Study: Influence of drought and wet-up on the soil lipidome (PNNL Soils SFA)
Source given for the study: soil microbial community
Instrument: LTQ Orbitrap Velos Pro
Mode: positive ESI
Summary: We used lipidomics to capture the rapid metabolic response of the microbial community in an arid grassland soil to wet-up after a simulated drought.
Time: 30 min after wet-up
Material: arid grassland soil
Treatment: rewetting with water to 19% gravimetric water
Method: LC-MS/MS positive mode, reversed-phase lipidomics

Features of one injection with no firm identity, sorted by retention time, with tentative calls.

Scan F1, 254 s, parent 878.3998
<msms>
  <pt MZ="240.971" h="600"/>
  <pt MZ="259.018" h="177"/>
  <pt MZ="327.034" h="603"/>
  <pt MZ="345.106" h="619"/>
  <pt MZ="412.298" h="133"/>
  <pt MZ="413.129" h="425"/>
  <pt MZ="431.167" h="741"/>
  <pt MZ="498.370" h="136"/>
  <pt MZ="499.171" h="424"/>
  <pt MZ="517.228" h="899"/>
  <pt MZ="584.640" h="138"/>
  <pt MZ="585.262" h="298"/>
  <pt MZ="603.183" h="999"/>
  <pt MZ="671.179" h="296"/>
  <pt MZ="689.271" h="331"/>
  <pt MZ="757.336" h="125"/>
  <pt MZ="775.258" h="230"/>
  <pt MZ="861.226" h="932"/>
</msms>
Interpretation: Ion formula probably C40H64NO20+. This ion alone may not settle the call.
Peak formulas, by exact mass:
- 327.034: C13H11O10+
- 412.298: C30H38N+
- 431.167: C23H27O8+
- 498.370: C32H50O4+•
- 517.228: C24H37O12+
- 585.262: C24H43NO15+•
- 689.271: C27H47NO19+•
- 757.336: C32H55NO19+•

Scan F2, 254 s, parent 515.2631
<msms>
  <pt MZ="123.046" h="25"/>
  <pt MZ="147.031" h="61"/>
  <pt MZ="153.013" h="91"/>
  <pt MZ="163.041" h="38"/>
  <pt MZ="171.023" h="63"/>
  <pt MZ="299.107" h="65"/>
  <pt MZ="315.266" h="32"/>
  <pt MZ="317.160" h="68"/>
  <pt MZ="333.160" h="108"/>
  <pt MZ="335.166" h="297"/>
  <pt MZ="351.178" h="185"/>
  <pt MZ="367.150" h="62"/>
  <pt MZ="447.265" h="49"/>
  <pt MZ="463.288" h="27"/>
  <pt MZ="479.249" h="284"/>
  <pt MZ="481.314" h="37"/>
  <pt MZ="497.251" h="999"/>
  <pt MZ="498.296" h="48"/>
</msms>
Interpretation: Likely Lucidenic acid D, CC(=O)OC1C(=O)C2=C(C(=O)CC3C(C)(C)C(=O)CCC23C)C2(C)C(=O)CC(C(C)CCC(=O)O)C12C (C29H38O8, [M+H]+).
Structure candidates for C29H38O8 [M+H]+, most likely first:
- Lucidenic acid D, CC(=O)OC1C(=O)C2=C(C(=O)CC3C(C)(C)C(=O)CCC23C)C2(C)C(=O)CC(C(C)CCC(=O)O)C12C (70%)
- not listed (30%)
Peak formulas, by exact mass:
- 317.160: C15H25O7+ loss of C14H14O
- 351.178: C19H27O6+ loss of C10H12O2
- 497.251: C29H37O7+ loss of H2O

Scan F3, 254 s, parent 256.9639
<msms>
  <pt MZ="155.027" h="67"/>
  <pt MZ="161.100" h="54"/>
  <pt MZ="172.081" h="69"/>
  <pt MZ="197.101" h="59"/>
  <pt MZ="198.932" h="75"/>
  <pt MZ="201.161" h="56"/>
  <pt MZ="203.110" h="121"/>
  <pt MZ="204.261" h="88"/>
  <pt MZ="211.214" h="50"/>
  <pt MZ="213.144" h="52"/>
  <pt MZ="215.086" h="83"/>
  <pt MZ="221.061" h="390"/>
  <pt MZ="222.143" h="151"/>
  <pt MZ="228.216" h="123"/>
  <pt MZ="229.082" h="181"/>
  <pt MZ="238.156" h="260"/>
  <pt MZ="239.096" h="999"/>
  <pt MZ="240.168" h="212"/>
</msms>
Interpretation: Likely inorganic or metal-containing ion. A better scan would help confirm this.

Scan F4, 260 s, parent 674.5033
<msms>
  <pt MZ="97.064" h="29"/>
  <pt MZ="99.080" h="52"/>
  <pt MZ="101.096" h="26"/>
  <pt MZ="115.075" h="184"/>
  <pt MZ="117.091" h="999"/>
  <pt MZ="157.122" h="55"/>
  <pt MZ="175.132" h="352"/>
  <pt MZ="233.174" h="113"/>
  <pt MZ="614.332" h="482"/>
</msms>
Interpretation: [M+NH4]+ of C33H68O12; best candidate, uncertain: PPG (11), CC(O)COC(C)COC(C)COC(C)COC(C)COC(C)COC(C)COC(C)COC(C)COC(C)COC(C)CO. Class: Organooxygen compounds.
Structure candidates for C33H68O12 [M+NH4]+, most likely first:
- PPG (11), CC(O)COC(C)COC(C)COC(C)COC(C)COC(C)COC(C)COC(C)COC(C)COC(C)COC(C)CO (69%)
- not listed (31%)
Peak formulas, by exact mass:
- 99.080: C6H11O+
- 115.075: C6H11O2+
- 117.091: C6H13O2+
- 157.122: C9H17O2+
- 175.132: C9H19O3+
- 233.174: C12H25O4+

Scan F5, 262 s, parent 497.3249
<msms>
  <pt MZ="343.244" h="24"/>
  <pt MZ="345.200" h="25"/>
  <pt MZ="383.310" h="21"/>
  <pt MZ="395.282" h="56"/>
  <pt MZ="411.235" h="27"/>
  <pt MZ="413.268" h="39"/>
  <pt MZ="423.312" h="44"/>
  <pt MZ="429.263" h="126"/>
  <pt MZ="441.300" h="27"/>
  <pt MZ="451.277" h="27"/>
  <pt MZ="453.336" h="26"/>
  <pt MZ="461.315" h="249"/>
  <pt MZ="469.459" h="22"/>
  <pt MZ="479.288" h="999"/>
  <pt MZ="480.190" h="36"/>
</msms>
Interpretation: Composition C31H45O5+; not identified further. A better scan would help confirm this. Some main peaks are unassigned, so the spectrum may be mixed.

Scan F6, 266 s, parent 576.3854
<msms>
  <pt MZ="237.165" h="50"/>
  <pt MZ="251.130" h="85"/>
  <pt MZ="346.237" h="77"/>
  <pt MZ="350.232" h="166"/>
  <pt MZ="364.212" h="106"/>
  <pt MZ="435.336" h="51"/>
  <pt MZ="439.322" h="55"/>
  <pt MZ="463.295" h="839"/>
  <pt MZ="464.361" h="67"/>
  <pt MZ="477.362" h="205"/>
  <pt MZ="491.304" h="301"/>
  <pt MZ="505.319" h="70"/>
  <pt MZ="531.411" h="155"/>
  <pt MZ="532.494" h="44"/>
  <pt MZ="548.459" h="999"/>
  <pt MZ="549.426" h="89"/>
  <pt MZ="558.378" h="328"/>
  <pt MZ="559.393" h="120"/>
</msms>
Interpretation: Ion formula probably C29H50N7O5+. A better scan would help confirm this.

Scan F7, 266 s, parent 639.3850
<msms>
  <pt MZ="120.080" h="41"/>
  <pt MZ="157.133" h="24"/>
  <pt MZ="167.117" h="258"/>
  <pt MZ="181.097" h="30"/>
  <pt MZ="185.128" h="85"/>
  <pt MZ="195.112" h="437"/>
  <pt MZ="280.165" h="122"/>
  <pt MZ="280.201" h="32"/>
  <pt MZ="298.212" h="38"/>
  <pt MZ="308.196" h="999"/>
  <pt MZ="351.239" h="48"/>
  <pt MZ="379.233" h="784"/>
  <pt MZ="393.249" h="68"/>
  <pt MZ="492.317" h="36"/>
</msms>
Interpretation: Ion formula probably C34H51N6O6+. Class: Carboxylic acids and derivatives.
Peak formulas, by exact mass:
- 120.080: C8H10N+
- 167.117: C9H15N2O+
- 185.128: C9H17N2O2+
- 195.112: C10H15N2O2+
- 280.165: C14H22N3O3+
- 308.196: C16H26N3O3+
- 351.239: C18H31N4O3+
- 379.233: C19H31N4O4+
- 393.249: C20H33N4O4+

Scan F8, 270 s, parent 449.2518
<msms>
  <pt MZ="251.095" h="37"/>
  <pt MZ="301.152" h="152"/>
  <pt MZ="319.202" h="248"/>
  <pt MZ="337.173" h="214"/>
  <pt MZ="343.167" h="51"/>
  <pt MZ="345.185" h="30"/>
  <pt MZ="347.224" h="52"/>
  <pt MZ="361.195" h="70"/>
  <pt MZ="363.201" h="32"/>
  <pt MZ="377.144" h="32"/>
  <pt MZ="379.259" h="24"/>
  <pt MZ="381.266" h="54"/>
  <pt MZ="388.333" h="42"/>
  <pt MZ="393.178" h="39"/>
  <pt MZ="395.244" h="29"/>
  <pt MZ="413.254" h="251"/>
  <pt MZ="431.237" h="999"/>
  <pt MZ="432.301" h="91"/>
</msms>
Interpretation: Ion formula probably C25H37O7+.

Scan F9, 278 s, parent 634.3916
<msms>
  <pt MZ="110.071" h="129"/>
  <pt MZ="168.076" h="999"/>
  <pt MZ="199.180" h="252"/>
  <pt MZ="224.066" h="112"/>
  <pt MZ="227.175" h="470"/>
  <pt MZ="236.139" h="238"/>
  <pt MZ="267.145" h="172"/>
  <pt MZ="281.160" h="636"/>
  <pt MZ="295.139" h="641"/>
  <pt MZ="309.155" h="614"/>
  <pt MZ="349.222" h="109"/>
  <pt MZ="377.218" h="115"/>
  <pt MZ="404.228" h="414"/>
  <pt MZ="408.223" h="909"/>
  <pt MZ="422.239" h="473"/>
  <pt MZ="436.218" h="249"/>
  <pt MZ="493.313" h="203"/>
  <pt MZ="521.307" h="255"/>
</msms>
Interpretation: Ion C31H52N7O7+, likely [M+H]+ of C31H51N7O7; structure open.
Peak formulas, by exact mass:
- 110.071: C5H8N3+
- 168.076: C7H10N3O2+
- 199.180: C11H23N2O+
- 227.175: C12H23N2O2+
- 236.139: C12H18N3O2+
- 267.145: C12H19N4O3+
- 281.160: C13H21N4O3+
- 295.139: C13H19N4O4+
- 309.155: C14H21N4O4+
- 377.218: C19H29N4O4+
- 404.228: C20H30N5O4+
- 408.223: C19H30N5O5+
- 422.239: C20H32N5O5+
- 436.218: C20H30N5O6+ loss of C11H22N2O
- 521.307: C25H41N6O6+ loss of C6H11NO

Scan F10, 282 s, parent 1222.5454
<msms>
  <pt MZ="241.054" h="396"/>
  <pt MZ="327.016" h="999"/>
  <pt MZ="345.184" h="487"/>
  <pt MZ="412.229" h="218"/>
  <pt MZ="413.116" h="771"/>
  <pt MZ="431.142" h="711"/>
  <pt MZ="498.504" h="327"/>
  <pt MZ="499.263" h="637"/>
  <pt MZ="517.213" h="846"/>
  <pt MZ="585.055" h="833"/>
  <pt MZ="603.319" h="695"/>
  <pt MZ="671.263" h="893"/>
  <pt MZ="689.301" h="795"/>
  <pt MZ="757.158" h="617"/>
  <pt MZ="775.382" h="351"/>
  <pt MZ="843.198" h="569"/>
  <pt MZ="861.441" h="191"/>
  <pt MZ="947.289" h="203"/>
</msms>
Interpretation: Ion formula probably C56H88NO28+. This ion alone may not settle the call.
Peak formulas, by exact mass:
- 241.054: C7H13O9+
- 345.184: C24H25O2+
- 413.116: C29H17O3+
- 431.142: C33H19O+
- 498.504: C35H64N+
- 499.263: C36H35O2+
- 843.198: C32H43O26+
- 861.441: C42H69O18+

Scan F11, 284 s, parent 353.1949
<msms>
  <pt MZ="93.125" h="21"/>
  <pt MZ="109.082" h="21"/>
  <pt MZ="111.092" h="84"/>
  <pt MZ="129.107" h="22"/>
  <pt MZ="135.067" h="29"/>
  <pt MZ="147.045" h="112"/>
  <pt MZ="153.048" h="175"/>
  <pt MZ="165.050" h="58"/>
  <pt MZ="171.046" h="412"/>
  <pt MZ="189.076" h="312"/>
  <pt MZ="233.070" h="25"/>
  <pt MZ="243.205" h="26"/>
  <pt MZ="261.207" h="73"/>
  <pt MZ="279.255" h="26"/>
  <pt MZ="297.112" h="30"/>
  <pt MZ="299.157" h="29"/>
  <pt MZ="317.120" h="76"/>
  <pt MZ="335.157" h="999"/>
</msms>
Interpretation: Composition C19H29O6+; not identified further. A better scan would help confirm this. Some main peaks are unassigned, so the spectrum may be mixed.

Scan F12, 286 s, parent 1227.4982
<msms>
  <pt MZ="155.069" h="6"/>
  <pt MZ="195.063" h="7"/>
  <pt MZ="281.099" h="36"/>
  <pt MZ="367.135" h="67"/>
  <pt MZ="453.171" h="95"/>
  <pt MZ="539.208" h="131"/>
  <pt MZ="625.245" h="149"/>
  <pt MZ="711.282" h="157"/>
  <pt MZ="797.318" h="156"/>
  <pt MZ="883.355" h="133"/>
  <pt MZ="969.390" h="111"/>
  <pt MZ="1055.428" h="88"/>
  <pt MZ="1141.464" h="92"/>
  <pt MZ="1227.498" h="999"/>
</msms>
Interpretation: Ion formula probably C56H84NaO28+. This ion alone may not settle the call.
Peak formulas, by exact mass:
- 195.063: C8H12NaO4+
- 281.099: C12H18NaO6+
- 367.135: C16H24NaO8+
- 453.171: C20H30NaO10+
- 1227.498: precursor

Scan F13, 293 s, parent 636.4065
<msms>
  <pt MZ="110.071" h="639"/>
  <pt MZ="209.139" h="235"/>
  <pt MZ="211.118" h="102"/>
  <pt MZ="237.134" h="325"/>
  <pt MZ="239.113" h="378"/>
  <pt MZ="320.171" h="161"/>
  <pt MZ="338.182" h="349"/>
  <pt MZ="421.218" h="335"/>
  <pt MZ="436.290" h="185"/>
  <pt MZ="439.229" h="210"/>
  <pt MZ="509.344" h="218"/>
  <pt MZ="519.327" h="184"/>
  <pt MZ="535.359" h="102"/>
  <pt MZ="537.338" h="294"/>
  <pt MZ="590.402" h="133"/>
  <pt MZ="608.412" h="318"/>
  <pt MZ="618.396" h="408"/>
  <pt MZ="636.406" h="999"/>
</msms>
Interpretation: Ion C31H54N7O7+, likely [M+H]+ of C31H53N7O7; structure open.
Peak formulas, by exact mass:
- 110.071: C5H8N3+
- 209.139: C10H17N4O+
- 211.118: C9H15N4O2+
- 237.134: C11H17N4O2+
- 239.113: C10H15N4O3+
- 338.182: C15H24N5O4+
- 421.218: C19H29N6O5+
- 436.290: C22H38N5O4+
- 439.229: C19H31N6O6+ loss of C12H23NO
- 535.359: C27H47N6O5+ loss of C4H7NO2
- 537.338: C26H45N6O6+ loss of C5H9NO
- 590.402: C30H52N7O5+ loss of CH2O2
- 608.412: C30H54N7O6+ loss of CO
- 618.396: C31H52N7O6+ loss of H2O
- 636.406: precursor

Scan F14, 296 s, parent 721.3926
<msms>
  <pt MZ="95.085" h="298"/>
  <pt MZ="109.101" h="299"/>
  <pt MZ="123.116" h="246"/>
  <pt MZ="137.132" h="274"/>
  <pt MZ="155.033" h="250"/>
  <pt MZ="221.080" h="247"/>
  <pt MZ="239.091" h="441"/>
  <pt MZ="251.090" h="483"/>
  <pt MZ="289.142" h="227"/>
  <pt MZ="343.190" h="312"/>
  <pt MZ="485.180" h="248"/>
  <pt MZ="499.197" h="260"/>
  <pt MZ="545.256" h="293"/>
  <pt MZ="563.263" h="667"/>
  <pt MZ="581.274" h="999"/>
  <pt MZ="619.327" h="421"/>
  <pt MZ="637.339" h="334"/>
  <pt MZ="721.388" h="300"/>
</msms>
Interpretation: Ion formula probably C43H53N4O6+. A better scan would help confirm this.
Peak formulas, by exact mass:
- 95.085: C7H11+
- 109.101: C8H13+
- 123.116: C9H15+
- 137.132: C10H17+
- 155.033: C7H7O4+
- 221.080: C12H13O4+
- 239.091: C12H15O5+
- 251.090: C13H15O5+
- 289.142: C17H21O4+
- 485.180: C27H25N4O5+
- 499.197: C28H27N4O5+
- 545.256: C36H35NO4+•
- 563.263: C34H35N4O4+ loss of C9H18O2
- 581.274: C34H37N4O5+ loss of C9H16O
- 619.327: C38H43N4O4+ loss of C5H10O2
- 721.388: precursor

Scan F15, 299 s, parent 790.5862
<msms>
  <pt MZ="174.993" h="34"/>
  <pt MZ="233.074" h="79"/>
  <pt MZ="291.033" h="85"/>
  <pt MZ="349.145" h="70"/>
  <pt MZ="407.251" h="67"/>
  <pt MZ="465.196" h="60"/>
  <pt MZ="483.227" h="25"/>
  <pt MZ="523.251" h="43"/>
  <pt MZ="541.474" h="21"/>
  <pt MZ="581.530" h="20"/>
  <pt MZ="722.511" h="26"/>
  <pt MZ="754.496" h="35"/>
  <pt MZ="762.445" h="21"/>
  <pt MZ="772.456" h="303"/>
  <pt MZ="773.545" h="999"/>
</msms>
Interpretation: Composition C39H84NO14+; not identified further. A better scan would help confirm this.

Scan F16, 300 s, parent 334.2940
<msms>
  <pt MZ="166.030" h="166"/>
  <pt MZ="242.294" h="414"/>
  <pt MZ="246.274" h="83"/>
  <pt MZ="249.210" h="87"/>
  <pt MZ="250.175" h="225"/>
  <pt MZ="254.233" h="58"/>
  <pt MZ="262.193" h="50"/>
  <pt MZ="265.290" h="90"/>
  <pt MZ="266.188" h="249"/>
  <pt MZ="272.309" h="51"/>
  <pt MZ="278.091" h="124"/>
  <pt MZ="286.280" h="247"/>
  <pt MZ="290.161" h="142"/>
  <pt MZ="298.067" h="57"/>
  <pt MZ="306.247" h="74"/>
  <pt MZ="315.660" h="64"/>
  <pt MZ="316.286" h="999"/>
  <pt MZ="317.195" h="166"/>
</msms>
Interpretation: Ion formula probably C18H40NO4+. A better scan would help confirm this.

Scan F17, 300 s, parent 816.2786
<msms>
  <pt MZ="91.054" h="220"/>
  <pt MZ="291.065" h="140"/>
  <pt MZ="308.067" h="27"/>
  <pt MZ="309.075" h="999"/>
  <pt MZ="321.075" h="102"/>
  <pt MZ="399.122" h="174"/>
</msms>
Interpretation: Ion formula probably C50H42NO10+.
Structure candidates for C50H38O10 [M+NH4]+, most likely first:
- O=C(Cc1ccccc1)Oc1c(OC(=O)Cc2ccccc2)c(-c2ccc(O)cc2)c(OC(=O)Cc2ccccc2)c(OC(=O)Cc2ccccc2)c1-c1ccc(O)cc1 (45%)
- not listed (55%)
Peak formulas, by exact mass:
- 91.054: C7H7+
- 291.065: C18H11O4+
- 309.075: C18H13O5+
- 321.075: C19H13O5+
- 399.122: C25H19O5+

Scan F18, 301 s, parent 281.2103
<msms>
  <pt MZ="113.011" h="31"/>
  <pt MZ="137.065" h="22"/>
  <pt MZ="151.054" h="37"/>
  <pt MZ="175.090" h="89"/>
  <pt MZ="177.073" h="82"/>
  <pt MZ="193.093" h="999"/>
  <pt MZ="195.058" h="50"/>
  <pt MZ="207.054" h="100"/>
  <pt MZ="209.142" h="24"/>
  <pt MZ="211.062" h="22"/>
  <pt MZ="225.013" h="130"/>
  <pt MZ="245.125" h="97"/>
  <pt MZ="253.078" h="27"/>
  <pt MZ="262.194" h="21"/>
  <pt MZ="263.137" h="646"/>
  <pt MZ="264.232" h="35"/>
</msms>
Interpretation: Composition C17H29O3+; not identified further. A better scan would help confirm this. Some main peaks are unassigned, so the spectrum may be mixed.

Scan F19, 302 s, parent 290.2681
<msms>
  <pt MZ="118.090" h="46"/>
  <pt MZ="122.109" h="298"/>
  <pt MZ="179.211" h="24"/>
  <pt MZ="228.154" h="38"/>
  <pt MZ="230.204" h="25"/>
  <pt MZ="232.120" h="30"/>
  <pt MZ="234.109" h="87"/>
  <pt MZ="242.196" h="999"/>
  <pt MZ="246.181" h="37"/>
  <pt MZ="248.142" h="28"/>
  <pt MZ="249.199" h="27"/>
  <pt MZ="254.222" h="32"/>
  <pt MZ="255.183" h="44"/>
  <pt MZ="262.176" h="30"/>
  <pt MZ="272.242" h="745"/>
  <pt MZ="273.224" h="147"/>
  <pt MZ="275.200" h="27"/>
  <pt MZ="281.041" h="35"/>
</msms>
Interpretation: Ion formula probably C16H36NO3+. A better scan would help confirm this. Some main peaks are unassigned, so the spectrum may be mixed.

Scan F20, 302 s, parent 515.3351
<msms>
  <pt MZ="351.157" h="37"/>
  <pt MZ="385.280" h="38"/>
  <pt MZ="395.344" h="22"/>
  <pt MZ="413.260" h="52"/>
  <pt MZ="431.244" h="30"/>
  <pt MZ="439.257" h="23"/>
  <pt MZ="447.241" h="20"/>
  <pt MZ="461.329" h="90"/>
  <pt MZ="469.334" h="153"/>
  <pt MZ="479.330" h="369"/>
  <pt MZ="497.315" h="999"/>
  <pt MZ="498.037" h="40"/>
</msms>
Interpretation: Composition C31H47O6+; not identified further. A better scan would help confirm this. Some main peaks are unassigned, so the spectrum may be mixed.

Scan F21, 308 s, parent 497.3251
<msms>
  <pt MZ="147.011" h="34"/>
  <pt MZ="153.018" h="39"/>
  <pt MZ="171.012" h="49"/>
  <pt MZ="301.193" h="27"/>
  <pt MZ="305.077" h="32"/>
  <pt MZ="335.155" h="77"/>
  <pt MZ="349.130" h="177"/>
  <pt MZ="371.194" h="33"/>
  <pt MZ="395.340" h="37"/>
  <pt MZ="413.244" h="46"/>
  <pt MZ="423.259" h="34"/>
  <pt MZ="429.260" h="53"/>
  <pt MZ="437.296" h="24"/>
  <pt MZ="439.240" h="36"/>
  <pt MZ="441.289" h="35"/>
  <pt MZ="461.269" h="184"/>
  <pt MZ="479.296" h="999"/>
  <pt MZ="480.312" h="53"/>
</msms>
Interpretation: Composition C31H45O5+; not identified further. A better scan would help confirm this. Some main peaks are unassigned, so the spectrum may be mixed.

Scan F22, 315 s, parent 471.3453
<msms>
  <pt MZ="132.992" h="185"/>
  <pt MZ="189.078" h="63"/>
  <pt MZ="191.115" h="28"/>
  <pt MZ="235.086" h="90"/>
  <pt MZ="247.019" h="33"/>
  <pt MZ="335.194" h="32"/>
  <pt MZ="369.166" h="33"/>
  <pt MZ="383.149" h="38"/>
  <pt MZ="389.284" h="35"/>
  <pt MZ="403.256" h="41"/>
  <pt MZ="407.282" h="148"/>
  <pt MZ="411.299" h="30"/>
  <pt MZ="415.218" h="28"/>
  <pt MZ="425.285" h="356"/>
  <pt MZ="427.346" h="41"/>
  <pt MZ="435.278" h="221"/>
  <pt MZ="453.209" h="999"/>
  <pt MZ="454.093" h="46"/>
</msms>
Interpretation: Ion formula probably C30H47O4+. A better scan would help confirm this. Some main peaks are unassigned, so the spectrum may be mixed.

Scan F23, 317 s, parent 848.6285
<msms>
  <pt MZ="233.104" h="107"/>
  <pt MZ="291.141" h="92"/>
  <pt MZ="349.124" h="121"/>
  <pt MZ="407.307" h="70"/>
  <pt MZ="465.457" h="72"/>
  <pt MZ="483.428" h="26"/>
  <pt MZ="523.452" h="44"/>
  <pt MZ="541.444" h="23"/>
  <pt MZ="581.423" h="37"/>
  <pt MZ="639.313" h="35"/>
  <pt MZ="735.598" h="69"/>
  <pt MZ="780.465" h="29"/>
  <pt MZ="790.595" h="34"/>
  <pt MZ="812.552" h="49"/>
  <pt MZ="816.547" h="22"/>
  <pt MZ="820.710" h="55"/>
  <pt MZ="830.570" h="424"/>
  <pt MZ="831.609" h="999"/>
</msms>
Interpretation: Composition C42H90NO15+; not identified further. A better scan would help confirm this.

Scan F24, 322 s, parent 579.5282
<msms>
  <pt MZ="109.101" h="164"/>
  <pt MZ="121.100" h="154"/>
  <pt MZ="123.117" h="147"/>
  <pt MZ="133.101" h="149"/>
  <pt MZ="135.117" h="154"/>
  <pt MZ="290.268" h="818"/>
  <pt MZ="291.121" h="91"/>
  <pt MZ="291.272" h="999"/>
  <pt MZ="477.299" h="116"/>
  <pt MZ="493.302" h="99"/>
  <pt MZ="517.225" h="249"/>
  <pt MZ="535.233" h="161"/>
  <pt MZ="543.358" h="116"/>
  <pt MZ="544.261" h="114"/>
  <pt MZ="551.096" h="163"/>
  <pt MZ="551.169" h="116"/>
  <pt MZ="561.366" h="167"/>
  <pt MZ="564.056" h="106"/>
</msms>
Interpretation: Possibly a dimer of the ion at 290.268. Low-mass fragments fit 135.117 C10H15+, 133.101 C10H13+, 123.117 C9H15+, 121.100 C9H13+, 109.101 C8H13+.

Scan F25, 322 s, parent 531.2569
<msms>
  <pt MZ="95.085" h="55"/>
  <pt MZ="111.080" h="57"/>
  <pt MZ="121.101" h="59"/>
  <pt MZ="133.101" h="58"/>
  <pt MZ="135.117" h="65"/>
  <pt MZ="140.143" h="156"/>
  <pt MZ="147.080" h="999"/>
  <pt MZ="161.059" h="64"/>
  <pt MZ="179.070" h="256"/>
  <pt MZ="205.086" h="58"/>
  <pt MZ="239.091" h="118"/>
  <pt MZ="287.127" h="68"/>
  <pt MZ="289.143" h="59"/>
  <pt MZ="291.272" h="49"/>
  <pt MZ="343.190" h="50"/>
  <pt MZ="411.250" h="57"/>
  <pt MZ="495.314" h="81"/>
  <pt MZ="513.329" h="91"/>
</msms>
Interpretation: Low-mass fragments fit 140.143 C9H18N+, 135.117 C10H15+, 133.101 C10H13+, 121.101 C9H13+, 95.085 C7H11+.
